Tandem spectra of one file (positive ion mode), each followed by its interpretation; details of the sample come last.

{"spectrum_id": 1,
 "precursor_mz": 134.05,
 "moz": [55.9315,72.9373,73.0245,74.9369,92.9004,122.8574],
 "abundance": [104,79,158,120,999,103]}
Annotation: Reads as inorganic or metal-containing ion. (p = 0.80). Retention time: 3.3 min.

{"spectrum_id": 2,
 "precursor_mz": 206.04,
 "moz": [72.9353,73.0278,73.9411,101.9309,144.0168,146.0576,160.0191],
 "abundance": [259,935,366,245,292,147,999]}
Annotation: Reads as siloxane background ion. This scan alone may not settle the call. (p = 0.93). Retention time: 3.3 min.

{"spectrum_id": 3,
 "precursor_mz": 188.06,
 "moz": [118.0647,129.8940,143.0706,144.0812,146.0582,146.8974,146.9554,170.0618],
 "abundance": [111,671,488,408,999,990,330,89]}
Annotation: Reads as inorganic or metal-containing ion. This scan alone may not settle the call. (p = 0.78). Retention time: 3.3 min.

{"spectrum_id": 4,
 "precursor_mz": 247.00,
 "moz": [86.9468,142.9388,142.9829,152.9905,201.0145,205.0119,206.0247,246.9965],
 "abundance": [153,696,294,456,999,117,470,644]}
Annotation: Reads as inorganic or metal-containing ion. This scan alone may not settle the call. (p = 0.78). Retention time: 3.3 min.

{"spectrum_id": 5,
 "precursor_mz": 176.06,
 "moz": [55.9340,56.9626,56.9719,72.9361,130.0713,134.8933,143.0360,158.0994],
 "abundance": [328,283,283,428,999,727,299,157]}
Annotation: Reads as inorganic or metal-containing ion. This scan alone may not settle the call. (p = 0.78). Retention time: 3.3 min.

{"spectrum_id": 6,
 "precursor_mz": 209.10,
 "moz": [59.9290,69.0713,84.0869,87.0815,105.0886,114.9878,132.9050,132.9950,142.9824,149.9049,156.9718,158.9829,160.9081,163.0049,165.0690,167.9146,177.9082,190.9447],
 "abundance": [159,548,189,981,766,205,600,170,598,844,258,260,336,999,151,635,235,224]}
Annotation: Reads as inorganic or metal-containing ion. This scan alone may not settle the call. (p = 0.78). Retention time: 3.3 min.

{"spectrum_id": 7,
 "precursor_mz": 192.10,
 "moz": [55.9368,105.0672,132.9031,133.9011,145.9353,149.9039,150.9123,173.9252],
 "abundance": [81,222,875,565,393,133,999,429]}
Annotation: Reads as inorganic or metal-containing ion. (p = 0.80). Retention time: 3.3 min.

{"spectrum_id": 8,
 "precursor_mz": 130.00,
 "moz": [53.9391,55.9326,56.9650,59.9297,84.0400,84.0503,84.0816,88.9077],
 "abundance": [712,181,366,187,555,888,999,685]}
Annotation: Reads as inorganic or metal-containing ion. This scan alone may not settle the call. (p = 0.78). Retention time: 3.3 min.

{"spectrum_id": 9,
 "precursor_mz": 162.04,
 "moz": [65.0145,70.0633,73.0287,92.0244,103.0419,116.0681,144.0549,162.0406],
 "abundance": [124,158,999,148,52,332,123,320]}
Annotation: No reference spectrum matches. No confident formula. Small ions: 92.0244 C4H2N3+, 73.0287 C3H5O2+. The spectrum may be mixed. Retention time: 3.3 min.

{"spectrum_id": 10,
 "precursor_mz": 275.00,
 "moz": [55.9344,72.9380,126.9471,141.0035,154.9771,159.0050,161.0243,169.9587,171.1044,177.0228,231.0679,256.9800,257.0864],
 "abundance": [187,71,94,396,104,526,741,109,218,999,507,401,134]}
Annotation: Reads as inorganic or metal-containing ion. This scan alone may not settle the call. (p = 0.78). Retention time: 3.3 min.

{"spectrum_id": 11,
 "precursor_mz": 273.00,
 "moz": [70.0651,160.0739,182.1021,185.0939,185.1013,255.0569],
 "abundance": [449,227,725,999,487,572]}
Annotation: Reads as inorganic or metal-containing ion. This scan alone may not settle the call. (p = 0.78). Retention time: 3.3 min.

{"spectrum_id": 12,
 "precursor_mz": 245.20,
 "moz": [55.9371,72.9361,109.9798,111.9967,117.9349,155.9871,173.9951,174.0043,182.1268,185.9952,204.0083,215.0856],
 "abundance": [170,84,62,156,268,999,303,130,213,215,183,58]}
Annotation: Reads as inorganic or metal-containing ion. This scan alone may not settle the call. (p = 0.78). Retention time: 3.3 min.

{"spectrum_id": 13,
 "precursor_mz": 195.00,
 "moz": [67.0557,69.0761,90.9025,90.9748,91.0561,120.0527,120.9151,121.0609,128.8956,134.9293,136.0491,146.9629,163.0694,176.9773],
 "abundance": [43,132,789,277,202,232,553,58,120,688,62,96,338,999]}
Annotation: Reads as inorganic or metal-containing ion. (p = 0.80). Retention time: 3.3 min.

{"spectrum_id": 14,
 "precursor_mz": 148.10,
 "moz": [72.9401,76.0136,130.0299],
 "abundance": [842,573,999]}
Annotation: Reads as inorganic or metal-containing ion. This scan alone may not settle the call. (p = 0.78) The spectrum may be mixed. Retention time: 3.3 min.

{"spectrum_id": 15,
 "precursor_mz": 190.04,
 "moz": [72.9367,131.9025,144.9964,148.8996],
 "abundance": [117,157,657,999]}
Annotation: Reads as inorganic or metal-containing ion. This scan alone may not settle the call. (p = 0.78). Retention time: 3.3 min.

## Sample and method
Species: Mus musculus
Mass spectrometer: ABI Sciex 5600 TripleTOF
Preparation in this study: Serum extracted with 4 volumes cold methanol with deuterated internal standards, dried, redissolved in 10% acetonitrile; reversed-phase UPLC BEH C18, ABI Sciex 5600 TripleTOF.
Run details: treatment: none (chow diet); genotype: Ahr heterozygous (Ahr+/-); material: serum
Project: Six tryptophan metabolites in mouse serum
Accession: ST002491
